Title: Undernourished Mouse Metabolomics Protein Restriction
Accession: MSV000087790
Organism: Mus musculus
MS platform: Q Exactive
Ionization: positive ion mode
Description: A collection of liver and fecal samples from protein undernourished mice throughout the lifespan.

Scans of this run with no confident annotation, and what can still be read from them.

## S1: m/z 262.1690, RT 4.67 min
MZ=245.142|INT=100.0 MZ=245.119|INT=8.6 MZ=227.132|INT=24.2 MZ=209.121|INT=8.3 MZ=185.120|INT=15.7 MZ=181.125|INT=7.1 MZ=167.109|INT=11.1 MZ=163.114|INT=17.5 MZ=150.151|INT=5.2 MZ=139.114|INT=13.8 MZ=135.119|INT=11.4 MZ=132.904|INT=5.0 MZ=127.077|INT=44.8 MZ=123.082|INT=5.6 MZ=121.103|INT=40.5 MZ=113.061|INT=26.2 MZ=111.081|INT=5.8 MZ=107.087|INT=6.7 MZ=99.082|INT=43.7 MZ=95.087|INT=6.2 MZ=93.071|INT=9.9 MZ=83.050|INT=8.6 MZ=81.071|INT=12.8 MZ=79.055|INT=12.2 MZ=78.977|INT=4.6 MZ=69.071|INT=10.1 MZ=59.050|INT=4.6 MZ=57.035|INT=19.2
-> Neutral losses: NH3 to 245.142, H2O + NH3 to 227.132. Fragments with one fitting formula: 111.081 C7H11O+, 83.050 C5H7O+, 81.071 C6H9+, 69.071 C5H9+, 57.035 C3H5O+.

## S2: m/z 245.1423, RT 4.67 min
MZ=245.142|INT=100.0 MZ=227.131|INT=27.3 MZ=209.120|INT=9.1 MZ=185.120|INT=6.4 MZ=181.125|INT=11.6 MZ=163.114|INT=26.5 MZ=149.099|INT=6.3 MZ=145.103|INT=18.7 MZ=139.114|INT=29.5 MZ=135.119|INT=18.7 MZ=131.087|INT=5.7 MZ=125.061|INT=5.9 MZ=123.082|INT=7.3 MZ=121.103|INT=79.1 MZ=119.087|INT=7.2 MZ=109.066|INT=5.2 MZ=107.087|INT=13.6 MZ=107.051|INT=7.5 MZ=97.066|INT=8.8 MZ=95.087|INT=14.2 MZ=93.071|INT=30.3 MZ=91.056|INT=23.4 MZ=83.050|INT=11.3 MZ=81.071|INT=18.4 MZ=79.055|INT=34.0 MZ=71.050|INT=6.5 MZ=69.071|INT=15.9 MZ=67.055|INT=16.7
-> Neutral losses: H2O to 227.131, 2 H2O to 209.120, CH2O2 + H2O to 181.125. Fragments with one fitting formula: 109.066 C7H9O+, 83.050 C5H7O+, 81.071 C6H9+, 79.055 C6H7+, 71.050 C4H7O+, 69.071 C5H9+, 67.055 C5H7+.

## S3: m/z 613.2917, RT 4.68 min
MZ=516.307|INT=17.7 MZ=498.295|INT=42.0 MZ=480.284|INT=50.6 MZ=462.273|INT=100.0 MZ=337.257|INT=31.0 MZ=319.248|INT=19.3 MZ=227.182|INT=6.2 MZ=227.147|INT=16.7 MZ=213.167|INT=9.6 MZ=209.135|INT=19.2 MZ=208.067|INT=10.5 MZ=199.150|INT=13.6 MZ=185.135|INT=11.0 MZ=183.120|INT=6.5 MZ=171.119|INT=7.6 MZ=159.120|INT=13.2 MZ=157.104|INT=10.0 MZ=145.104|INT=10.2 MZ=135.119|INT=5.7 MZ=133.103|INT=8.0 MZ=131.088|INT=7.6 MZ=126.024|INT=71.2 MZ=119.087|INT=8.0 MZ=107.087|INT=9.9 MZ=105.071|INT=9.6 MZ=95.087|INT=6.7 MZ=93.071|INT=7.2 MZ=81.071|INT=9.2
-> Fragments with one fitting formula: 93.071 C7H9+, 81.071 C6H9+.

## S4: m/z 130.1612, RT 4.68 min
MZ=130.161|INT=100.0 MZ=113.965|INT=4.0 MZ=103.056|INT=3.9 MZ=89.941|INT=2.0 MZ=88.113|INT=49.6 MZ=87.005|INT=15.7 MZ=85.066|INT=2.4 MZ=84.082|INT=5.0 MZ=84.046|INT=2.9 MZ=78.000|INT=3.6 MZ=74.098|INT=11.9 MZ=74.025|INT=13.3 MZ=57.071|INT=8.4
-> Neutral losses: C3H6 to 88.113, C4H8 to 74.098. Fragments with one fitting formula: 88.113 C5H14N+, 74.098 C4H12N+, 57.071 C4H9+.

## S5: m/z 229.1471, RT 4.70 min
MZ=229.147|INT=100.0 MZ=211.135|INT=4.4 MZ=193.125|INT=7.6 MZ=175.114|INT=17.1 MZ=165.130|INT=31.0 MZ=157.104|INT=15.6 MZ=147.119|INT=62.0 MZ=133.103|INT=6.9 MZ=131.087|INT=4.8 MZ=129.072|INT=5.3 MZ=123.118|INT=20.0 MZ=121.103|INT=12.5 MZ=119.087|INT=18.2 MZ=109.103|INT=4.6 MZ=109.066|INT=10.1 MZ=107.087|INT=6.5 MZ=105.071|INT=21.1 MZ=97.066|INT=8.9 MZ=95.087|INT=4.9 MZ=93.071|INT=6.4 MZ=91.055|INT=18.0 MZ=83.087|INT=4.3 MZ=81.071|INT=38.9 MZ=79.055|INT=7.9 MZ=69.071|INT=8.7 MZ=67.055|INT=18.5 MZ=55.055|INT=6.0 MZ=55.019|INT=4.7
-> Neutral losses: 2 H2O to 193.125, 3 H2O to 175.114, CH2O2 + H2O to 165.130. Fragments with one fitting formula: 83.087 C6H11+, 81.071 C6H9+, 79.055 C6H7+, 69.071 C5H9+, 67.055 C5H7+, 55.055 C4H7+.

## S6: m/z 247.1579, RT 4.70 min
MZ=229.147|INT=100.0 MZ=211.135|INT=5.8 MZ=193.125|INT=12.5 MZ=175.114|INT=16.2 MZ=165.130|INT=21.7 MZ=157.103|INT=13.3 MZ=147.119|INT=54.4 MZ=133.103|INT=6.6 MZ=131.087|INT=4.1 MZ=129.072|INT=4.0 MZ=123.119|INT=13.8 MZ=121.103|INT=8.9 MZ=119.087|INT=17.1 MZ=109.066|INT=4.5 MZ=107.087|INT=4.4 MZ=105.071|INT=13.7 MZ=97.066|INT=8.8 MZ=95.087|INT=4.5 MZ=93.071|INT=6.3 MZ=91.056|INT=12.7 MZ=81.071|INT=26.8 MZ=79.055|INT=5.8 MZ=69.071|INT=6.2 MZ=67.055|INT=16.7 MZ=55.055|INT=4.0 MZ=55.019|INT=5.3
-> Neutral losses: H2O to 229.147, 3 H2O to 193.125. Fragments with one fitting formula: 81.071 C6H9+, 69.071 C5H9+, 67.055 C5H7+, 55.019 C3H3O+.

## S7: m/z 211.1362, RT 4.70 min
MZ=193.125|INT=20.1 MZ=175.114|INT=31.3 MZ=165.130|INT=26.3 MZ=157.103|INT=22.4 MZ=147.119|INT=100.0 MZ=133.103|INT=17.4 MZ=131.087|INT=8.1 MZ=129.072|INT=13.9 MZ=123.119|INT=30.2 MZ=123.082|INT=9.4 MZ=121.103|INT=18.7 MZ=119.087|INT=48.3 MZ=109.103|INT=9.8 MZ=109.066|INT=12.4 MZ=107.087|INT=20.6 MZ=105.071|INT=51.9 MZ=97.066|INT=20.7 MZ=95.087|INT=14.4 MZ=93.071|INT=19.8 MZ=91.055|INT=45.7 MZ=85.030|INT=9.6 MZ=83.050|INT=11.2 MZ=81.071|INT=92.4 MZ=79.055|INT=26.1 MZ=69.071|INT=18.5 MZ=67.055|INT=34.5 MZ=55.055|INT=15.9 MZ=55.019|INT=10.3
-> Neutral losses: 2 H2O to 175.114, CH2O2 to 165.130, 3 H2O to 157.103, CH2O2 + H2O to 147.119.

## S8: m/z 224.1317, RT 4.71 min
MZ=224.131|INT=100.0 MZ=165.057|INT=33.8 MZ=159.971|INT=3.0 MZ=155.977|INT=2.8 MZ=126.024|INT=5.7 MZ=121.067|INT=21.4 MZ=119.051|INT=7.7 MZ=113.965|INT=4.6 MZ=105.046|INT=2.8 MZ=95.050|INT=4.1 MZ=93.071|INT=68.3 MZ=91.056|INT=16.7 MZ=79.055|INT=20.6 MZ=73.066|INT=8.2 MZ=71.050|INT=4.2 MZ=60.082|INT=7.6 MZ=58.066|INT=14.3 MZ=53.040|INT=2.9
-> Neutral losses: C3H9N to 165.057. Fragments with one fitting formula: 73.066 C4H9O+, 60.082 C3H10N+, 58.066 C3H8N+.

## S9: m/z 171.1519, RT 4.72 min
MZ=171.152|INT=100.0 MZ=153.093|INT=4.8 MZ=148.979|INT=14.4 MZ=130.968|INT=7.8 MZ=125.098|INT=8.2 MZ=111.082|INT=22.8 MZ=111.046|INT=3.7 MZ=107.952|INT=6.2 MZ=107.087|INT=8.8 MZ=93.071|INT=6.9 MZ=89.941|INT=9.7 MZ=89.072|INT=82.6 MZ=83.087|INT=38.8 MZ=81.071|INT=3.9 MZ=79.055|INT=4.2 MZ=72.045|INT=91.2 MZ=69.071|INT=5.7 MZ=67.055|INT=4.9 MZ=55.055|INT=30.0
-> Fragments with one fitting formula: 89.072 C3H9N2O+, 83.087 C6H11+, 72.045 C3H6NO+, 69.071 C5H9+, 67.055 C5H7+, 55.055 C4H7+.

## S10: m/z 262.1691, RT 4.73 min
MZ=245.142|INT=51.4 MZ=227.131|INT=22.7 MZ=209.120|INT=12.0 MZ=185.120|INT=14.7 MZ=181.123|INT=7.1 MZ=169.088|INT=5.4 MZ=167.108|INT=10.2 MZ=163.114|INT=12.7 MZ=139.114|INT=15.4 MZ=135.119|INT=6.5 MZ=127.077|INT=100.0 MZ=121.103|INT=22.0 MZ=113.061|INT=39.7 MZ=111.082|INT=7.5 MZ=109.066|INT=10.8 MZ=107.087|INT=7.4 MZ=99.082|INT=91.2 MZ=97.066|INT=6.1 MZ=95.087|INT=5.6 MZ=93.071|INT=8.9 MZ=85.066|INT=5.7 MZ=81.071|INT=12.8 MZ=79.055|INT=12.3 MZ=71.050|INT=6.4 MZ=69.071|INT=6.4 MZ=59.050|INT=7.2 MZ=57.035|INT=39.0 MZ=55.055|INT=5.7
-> Neutral losses: NH3 to 245.142, H2O + NH3 to 227.131. Fragments with one fitting formula: 111.082 C7H11O+, 85.066 C5H9O+, 81.071 C6H9+, 71.050 C4H7O+, 69.071 C5H9+, 59.050 C3H7O+, 57.035 C3H5O+, 55.055 C4H7+.

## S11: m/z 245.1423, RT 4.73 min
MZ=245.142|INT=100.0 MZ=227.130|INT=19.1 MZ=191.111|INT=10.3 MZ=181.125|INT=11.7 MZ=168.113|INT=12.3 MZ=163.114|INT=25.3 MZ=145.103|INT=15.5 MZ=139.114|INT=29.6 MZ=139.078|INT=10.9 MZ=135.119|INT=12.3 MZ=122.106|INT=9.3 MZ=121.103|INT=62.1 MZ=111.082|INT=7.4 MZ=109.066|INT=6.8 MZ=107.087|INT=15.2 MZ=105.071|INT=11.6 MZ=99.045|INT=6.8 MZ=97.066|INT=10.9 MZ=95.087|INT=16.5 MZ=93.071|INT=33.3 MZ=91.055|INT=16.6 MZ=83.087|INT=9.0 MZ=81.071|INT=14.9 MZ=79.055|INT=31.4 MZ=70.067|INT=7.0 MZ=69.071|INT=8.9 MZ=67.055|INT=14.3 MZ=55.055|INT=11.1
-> Neutral losses: 3 H2O to 191.111, CH2O2 + H2O to 181.125. Fragments with one fitting formula: 93.071 C7H9+, 83.087 C6H11+, 81.071 C6H9+, 79.055 C6H7+, 69.071 C5H9+, 67.055 C5H7+, 55.055 C4H7+.

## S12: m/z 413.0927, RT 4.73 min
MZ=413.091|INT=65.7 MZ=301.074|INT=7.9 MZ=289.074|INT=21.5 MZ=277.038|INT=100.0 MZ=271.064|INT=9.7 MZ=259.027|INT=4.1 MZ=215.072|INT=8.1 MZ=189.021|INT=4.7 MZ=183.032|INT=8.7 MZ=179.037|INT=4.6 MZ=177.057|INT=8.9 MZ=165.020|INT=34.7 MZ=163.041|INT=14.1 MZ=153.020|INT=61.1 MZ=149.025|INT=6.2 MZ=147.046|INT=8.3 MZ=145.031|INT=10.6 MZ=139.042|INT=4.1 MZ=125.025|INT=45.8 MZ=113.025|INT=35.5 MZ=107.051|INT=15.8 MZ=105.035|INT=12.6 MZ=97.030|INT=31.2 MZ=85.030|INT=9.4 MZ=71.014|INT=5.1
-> Fragments with one fitting formula: 85.030 C4H5O2+, 71.014 C3H3O2+.

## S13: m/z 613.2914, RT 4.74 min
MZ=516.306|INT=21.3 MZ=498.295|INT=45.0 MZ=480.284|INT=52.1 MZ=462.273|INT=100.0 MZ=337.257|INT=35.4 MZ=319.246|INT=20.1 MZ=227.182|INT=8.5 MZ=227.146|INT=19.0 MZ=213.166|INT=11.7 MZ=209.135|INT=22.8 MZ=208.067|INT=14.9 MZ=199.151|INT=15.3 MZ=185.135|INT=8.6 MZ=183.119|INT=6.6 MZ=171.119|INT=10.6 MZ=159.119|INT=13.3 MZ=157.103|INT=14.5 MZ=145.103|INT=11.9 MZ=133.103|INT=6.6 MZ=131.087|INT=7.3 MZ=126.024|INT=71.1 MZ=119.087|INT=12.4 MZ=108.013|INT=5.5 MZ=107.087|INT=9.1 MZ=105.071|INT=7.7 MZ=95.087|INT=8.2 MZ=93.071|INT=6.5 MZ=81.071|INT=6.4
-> Fragments with one fitting formula: 95.087 C7H11+, 81.071 C6H9+.

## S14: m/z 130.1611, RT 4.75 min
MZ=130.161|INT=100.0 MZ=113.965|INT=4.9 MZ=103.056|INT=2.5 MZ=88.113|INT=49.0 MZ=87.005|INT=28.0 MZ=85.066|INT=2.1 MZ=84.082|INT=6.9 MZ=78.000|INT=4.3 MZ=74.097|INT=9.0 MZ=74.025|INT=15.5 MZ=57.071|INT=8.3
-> Neutral losses: C3H6 to 88.113, C4H8 to 74.097. Fragments with one fitting formula: 88.113 C5H14N+, 74.097 C4H12N+, 57.071 C4H9+.

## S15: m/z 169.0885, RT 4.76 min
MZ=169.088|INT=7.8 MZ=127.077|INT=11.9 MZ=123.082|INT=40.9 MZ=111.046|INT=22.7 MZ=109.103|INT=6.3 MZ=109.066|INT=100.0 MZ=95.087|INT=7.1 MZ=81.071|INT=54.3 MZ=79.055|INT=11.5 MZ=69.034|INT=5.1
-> Neutral losses: C2H2O to 127.077, CH2O2 to 123.082, C2H4O2 to 109.066. Fragments with one fitting formula: 81.071 C6H9+, 79.055 C6H7+, 69.034 C4H5O+.

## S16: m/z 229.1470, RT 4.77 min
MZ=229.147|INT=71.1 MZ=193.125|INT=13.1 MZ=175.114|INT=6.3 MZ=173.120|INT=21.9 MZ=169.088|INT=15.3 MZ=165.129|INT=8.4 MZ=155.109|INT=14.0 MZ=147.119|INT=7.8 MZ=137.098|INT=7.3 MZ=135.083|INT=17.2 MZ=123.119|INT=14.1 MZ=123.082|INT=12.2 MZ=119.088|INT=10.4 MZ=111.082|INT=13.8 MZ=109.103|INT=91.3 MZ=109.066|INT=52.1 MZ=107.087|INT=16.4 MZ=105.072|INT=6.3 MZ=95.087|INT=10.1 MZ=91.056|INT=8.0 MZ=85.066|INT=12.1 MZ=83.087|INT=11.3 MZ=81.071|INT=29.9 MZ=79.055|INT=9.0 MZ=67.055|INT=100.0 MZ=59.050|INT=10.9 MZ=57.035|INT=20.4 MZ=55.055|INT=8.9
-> Neutral losses: 2 H2O to 193.125. Fragments with one fitting formula: 95.087 C7H11+, 83.087 C6H11+, 81.071 C6H9+, 79.055 C6H7+, 67.055 C5H7+, 55.055 C4H7+.

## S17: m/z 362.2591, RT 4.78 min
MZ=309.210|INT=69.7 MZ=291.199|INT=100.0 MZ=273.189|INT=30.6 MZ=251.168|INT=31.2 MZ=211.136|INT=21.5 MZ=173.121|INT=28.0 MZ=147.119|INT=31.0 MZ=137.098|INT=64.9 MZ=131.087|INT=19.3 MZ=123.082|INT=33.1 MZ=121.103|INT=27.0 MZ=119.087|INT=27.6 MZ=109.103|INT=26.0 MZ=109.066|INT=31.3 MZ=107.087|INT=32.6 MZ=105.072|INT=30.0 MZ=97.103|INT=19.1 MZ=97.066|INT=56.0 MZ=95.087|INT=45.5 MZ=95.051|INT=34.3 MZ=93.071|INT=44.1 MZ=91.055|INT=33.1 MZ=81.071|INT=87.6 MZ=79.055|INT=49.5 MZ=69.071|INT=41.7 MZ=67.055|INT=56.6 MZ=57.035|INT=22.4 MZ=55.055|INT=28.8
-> Fragments with one fitting formula: 95.087 C7H11+, 91.055 C7H7+, 81.071 C6H9+, 79.055 C6H7+, 69.071 C5H9+, 67.055 C5H7+, 57.035 C3H5O+, 55.055 C4H7+. Possible markers: 91.055 (benzyl or tropylium).

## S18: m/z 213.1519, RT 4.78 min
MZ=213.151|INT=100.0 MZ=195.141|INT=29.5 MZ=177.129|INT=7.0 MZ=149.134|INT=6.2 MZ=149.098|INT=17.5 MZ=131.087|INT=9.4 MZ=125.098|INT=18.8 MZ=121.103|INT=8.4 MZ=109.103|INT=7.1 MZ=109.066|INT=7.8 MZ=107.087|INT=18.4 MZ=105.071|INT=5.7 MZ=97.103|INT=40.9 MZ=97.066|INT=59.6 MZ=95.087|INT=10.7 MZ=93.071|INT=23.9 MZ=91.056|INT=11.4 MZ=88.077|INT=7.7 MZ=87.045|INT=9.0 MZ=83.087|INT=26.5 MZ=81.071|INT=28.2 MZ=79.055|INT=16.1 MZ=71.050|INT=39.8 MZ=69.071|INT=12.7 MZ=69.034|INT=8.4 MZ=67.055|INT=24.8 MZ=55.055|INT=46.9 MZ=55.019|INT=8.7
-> Neutral losses: H2O to 195.141.

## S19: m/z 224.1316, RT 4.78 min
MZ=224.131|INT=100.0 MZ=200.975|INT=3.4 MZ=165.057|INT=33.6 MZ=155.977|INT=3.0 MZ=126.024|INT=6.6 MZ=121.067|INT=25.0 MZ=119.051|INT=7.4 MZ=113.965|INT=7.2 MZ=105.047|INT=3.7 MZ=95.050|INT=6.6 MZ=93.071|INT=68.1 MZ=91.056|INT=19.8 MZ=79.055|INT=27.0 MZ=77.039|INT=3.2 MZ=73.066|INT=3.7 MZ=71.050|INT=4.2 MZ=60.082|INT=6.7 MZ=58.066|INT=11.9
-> Neutral losses: C3H9N to 165.057. Fragments with one fitting formula: 73.066 C4H9O+, 60.082 C3H10N+, 58.066 C3H8N+.
